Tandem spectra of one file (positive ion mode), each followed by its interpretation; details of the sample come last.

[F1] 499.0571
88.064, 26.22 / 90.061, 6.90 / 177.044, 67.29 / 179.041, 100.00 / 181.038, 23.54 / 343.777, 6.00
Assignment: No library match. Formula: undetermined. Eluted at 130 s.

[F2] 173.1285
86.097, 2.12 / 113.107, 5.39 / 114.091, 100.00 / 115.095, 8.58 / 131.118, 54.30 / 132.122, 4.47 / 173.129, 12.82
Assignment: [M+H]+ of C8H16N2O2, probably N-(4-acetamidobutyl)acetamide, CC(=O)NCCCCNC(C)=O. Class: Carboxylic acids and derivatives. Estimated probability 0.77. Eluted at 133 s.
Structure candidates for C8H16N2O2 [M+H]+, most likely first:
N-(4-acetamidobutyl)acetamide, CC(=O)NCCCCNC(C)=O 77%
other 23%
Peak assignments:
113.107 C6H13N2+ (loss of C2H4O2)
114.091 C6H12NO+ (loss of C2H5NO)
131.118 C6H15N2O+ (loss of C2H2O)
173.129 C8H17N2O2+ (precursor)

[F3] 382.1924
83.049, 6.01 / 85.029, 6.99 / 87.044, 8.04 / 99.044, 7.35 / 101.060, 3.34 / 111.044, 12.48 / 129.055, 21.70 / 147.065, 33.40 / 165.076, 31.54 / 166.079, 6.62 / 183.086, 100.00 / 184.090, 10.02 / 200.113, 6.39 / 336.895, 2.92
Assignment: [2M+NH4]+ of C6H14O6; a weak lead is Mannitol, OCC(O)C(O)C(O)C(O)CO or something close to it. Another ion of the same compound would help confirm this. Estimated probability 0.54. Eluted at 144 s.
Peak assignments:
83.049 C5H7O+
85.029 C4H5O2+
87.044 C4H7O2+
99.044 C5H7O2+
111.044 C6H7O2+
129.055 C6H9O3+
147.065 C6H11O4+
165.076 C6H13O5+
183.086 C6H15O6+

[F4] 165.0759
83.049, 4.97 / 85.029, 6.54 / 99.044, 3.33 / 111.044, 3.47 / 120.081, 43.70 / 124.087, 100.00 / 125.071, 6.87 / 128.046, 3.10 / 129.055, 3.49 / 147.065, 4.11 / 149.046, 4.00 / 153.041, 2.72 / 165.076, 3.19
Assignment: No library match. Formula: undetermined. Eluted at 145 s.

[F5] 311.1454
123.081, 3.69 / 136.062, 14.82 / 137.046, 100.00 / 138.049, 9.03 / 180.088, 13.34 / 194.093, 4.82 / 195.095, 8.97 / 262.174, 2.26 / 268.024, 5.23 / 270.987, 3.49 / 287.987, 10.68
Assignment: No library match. Formula: undetermined. By mass alone: 137.046 C5H5N4O+, 136.062 C5H6N5+. Eluted at 146 s.

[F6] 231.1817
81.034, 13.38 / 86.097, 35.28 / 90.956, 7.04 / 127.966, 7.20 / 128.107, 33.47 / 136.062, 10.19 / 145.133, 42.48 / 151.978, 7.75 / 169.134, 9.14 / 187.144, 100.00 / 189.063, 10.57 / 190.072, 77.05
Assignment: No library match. Formula: undetermined. By mass alone: 169.134 C9H17N2O+, 145.133 C7H17N2O+, 128.107 C7H14NO+, 86.097 C5H12N+. Possible markers: 86.097 (leucine or isoleucine immonium). Eluted at 149 s.

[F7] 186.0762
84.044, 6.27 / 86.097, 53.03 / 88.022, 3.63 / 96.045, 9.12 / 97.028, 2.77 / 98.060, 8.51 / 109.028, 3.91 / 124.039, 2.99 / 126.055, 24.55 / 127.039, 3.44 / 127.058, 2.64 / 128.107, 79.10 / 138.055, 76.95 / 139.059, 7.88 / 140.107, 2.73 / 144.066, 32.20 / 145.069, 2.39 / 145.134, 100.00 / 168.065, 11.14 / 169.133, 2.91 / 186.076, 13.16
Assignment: Composition C8H12NO4+; not identified further. May be an in-source fragment. Estimated probability 0.99. Eluted at 154 s.
Peak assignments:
84.044 C4H6NO+
86.097 C5H12N+ (loss of C3O4)
96.045 C5H6NO+ (loss of C3H6O3)
98.060 C5H8NO+ (loss of C3H4O3)
126.055 C6H8NO2+ (loss of C2H4O2)
138.055 C7H8NO2+ (loss of CH4O2)
144.066 C6H10NO3+ (loss of C2H2O)
168.065 C8H10NO3+ (loss of H2O)
186.076 C8H12NO4+ (precursor)

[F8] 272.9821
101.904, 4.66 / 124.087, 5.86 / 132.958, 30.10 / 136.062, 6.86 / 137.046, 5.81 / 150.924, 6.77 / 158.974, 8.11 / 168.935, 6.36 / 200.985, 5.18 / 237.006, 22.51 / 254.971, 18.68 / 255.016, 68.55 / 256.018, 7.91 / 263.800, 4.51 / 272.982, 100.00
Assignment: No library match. Formula: undetermined. Mass differences fit H2O to 254.971, HCl to 237.006. Eluted at 156 s.

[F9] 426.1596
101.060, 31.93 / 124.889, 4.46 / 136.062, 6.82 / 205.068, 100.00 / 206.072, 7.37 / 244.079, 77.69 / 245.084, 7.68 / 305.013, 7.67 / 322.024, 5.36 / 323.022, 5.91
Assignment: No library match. Ranked ion formulas (unconfirmed): C21H24N5O3S+, score 0.54. If right, neutral C21H23N5O3S, [M+H]+. Under C21H24N5O3S+: fragment formulas: 244.079 C14H14NOS+, 205.068 C12H13OS+, 136.062 C5H6N5+, 101.060 C5H9O2+. Eluted at 159 s.

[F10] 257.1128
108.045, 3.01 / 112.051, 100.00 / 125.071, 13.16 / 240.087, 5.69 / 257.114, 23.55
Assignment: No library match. Formula: undetermined. Mass differences fit C5H8O4 to 125.071. By mass alone: 125.071 C6H9N2O+, 112.051 C4H6N3O+. Eluted at 159 s.

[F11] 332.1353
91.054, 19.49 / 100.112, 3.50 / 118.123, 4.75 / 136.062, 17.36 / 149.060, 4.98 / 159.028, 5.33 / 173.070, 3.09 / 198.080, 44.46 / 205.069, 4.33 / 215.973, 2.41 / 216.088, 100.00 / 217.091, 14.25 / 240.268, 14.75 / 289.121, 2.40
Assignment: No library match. Formula: undetermined. By mass alone: 136.062 C5H6N5+, 91.054 C7H7+. Possible markers: 136.062 (protonated adenine), 91.054 (benzyl or tropylium). Eluted at 160 s.

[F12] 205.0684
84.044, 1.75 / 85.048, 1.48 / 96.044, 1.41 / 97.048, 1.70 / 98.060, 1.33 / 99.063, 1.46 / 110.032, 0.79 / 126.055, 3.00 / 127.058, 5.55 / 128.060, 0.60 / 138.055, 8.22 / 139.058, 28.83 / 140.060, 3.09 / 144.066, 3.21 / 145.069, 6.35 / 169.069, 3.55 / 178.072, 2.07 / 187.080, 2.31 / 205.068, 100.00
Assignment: Composition C6H14NaO6+; not identified further. Another ion of the same compound would help confirm this. Eluted at 160 s.

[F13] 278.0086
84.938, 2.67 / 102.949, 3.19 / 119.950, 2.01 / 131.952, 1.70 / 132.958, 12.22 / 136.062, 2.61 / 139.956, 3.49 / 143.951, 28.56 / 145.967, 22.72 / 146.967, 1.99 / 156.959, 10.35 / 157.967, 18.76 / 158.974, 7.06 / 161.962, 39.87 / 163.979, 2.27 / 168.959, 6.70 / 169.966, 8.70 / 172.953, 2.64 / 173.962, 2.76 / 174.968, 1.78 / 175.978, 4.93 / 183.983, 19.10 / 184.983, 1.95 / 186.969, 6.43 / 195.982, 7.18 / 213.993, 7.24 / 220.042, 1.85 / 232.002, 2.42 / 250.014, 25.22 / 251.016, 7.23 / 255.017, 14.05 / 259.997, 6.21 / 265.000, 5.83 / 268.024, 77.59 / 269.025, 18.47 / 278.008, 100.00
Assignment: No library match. Formula: undetermined. Mass differences fit CO to 250.014, C5H8O4 to 145.967. Eluted at 160 s.

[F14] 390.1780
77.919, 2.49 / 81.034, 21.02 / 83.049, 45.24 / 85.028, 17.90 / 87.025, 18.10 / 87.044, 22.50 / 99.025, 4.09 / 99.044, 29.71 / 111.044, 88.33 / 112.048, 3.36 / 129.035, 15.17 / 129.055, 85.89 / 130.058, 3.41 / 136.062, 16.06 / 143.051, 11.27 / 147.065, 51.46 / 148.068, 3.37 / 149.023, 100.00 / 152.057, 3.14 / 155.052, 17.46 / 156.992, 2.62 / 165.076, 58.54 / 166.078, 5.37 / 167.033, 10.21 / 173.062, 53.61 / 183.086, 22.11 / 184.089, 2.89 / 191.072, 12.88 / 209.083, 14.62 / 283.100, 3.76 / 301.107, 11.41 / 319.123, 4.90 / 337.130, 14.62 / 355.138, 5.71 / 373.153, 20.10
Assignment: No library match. Formula: undetermined. By mass alone: 165.076 C6H13O5+, 147.065 C6H11O4+, 136.062 C5H6N5+, 129.055 C6H9O3+, 111.044 C6H7O2+, 99.044 C5H7O2+, 87.044 C4H7O2+, 85.028 C4H5O2+, 83.049 C5H7O+, 81.034 C5H5O+. Possible markers: 136.062 (protonated adenine). Eluted at 162 s.

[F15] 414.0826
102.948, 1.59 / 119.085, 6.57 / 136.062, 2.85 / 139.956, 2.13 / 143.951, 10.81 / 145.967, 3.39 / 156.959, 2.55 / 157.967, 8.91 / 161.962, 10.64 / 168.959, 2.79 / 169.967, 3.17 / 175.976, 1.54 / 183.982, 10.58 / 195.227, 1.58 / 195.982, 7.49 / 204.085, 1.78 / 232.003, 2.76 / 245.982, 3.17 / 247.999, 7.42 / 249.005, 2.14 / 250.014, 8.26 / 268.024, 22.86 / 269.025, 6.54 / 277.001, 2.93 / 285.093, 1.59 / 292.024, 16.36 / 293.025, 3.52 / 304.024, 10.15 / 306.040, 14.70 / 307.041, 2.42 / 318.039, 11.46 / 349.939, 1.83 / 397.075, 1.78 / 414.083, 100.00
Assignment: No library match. Formula: undetermined. Mass differences fit C6H10O4 to 268.024. By mass alone: 136.062 C5H6N5+, 119.085 C9H11+. Eluted at 163 s.

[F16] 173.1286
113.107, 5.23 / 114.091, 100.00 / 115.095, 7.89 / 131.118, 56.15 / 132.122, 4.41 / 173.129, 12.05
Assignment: [M+H]+ of C8H16N2O2, probably N-(4-acetamidobutyl)acetamide, CC(=O)NCCCCNC(C)=O. Class: Carboxylic acids and derivatives. Estimated probability 0.77. Eluted at 163 s.
Structure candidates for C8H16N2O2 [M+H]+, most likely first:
N-(4-acetamidobutyl)acetamide, CC(=O)NCCCCNC(C)=O 77%
other 23%
Peak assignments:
113.107 C6H13N2+ (loss of C2H4O2)
114.091 C6H12NO+ (loss of C2H5NO)
131.118 C6H15N2O+ (loss of C2H2O)
173.129 C8H17N2O2+ (precursor)

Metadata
Source: Homo sapiens
Instrument: Q Exactive
Study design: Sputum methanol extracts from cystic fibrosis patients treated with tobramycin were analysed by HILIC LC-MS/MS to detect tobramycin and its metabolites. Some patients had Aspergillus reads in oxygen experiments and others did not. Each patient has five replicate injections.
Treatment: tobramycin
Material: sputum
Clinical group: cystic fibrosis
Method: HILIC positive DDA Q Exactive
Aspergillus reads: present
Extract: methanol, then water/methanol 4:1
Data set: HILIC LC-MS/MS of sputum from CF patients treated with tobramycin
